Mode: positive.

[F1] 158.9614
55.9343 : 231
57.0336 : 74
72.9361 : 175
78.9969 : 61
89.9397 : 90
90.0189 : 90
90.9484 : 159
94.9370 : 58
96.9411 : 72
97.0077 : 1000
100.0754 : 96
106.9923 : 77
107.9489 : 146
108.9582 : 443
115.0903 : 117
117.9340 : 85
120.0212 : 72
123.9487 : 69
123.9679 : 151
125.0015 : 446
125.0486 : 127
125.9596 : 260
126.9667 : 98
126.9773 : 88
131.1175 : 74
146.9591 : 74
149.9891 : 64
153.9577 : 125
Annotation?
Likely inorganic or metal-containing ion. (p = 0.80). RT = 412 s

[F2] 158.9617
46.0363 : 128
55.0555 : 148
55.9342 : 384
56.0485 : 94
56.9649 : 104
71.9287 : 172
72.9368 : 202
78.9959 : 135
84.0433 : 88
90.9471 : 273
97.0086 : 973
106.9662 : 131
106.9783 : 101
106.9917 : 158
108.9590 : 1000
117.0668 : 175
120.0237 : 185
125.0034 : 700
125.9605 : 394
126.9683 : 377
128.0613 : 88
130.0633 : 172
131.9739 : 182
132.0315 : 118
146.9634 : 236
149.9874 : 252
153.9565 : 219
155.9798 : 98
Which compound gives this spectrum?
Likely inorganic or metal-containing ion. (p = 0.80). RT = 412 s

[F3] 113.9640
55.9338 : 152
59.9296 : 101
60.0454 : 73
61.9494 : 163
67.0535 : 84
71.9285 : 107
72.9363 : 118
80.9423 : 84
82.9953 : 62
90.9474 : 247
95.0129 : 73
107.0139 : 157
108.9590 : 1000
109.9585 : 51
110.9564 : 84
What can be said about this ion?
Likely inorganic or metal-containing ion. (p = 0.80). RT = 413 s

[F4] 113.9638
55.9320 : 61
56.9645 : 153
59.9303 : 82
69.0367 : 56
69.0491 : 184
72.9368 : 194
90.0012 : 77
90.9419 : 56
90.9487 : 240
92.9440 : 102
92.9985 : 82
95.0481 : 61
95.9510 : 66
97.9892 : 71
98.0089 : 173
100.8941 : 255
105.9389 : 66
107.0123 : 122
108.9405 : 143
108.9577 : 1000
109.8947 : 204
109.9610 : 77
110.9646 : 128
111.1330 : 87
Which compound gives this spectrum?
Likely inorganic or metal-containing ion. (p = 0.65). RT = 416 s

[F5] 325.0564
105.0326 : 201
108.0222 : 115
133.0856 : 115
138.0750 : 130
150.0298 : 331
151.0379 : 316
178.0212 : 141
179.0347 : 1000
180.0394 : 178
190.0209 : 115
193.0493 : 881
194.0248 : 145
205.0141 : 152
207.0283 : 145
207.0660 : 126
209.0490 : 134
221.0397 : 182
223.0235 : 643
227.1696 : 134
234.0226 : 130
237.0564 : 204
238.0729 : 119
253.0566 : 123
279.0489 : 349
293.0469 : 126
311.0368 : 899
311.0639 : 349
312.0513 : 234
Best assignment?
Best ion formula, uncertain: C14H13O9+. A better scan would help confirm this. RT = 417 s

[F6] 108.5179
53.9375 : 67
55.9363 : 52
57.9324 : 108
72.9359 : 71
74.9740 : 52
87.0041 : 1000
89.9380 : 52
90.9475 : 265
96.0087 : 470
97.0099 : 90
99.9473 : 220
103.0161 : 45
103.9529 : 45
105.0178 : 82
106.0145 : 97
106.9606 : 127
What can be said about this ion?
No confident formula. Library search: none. RT = 418 s

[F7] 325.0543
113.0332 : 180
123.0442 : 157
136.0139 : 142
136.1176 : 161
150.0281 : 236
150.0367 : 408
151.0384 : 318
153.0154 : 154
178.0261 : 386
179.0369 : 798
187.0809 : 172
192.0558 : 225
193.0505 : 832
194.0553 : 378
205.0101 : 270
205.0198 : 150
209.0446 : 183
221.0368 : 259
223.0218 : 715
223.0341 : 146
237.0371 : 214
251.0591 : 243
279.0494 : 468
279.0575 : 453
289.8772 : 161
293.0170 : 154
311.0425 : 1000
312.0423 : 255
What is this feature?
Ion formula C14H13O9+; adduct and structure open. A better scan would help confirm this. Some main peaks are unassigned, so the spectrum may be mixed. RT = 418 s

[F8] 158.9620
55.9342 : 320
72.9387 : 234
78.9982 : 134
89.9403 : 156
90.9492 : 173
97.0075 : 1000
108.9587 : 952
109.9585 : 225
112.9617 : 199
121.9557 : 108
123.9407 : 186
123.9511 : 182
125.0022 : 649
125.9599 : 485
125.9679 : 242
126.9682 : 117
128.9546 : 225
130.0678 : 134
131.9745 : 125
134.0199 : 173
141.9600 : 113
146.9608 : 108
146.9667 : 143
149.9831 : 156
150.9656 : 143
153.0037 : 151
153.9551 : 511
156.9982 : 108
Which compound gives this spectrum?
Likely inorganic or metal-containing ion. (p = 0.80). RT = 419 s

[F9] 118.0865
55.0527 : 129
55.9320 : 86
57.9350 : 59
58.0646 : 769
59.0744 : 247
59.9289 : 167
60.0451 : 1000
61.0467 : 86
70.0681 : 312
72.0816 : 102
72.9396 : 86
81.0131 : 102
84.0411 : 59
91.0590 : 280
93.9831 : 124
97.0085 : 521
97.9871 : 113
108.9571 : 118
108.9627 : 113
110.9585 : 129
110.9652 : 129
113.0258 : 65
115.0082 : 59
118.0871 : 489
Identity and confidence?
Best ion formula, uncertain: C5H12NO2+. RT = 420 s

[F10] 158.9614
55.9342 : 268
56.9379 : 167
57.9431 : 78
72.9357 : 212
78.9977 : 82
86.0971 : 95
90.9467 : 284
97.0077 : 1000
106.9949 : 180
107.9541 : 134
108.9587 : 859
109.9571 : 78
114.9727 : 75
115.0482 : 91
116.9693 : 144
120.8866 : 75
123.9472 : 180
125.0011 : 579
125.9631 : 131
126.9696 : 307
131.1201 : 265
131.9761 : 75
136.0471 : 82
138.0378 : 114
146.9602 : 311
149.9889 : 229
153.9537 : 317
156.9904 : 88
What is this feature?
Likely inorganic or metal-containing ion. (p = 0.80). RT = 423 s

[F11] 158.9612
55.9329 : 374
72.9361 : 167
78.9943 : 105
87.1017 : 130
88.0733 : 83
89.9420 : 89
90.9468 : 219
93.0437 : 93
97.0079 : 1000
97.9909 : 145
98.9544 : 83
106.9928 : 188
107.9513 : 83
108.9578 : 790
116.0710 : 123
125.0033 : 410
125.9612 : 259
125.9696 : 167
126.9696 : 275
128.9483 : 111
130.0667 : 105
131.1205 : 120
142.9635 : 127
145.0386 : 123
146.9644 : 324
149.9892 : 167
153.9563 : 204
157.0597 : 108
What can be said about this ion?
Likely inorganic or metal-containing ion. (p = 0.80). RT = 424 s

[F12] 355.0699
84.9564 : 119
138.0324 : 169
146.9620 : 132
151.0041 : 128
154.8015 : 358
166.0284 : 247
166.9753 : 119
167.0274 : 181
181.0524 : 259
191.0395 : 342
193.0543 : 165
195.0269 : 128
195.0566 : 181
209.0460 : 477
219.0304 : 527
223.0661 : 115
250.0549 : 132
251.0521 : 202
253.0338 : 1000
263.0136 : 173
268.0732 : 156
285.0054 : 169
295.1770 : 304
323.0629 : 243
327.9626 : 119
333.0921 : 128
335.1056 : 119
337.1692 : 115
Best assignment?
No confident formula. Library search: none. RT = 425 s

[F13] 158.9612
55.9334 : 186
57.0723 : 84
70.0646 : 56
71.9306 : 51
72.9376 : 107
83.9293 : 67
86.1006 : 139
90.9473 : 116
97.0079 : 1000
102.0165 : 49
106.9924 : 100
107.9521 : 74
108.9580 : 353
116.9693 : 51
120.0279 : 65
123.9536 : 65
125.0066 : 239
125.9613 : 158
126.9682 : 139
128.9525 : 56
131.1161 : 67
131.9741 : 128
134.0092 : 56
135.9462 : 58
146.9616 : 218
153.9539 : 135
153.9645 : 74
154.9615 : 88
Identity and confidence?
Likely inorganic or metal-containing ion. (p = 0.80). RT = 425 s

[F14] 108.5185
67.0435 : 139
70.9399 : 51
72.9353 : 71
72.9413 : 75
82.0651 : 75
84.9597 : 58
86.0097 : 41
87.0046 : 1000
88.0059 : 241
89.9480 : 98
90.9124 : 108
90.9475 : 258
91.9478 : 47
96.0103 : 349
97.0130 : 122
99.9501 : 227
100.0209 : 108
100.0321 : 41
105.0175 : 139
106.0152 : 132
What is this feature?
No confident formula. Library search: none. RT = 432 s

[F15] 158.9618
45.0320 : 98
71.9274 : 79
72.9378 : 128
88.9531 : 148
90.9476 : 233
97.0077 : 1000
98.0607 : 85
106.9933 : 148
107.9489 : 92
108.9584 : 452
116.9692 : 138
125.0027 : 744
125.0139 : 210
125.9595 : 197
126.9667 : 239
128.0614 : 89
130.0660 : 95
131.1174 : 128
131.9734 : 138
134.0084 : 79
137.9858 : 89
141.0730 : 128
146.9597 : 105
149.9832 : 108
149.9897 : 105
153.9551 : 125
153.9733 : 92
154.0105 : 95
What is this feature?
Likely inorganic or metal-containing ion. A better scan would help confirm this. (p = 0.78). RT = 435 s

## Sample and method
Sample origin: Dictyotales
MS platform: UHPLC-ESI-MS qTof
Preparation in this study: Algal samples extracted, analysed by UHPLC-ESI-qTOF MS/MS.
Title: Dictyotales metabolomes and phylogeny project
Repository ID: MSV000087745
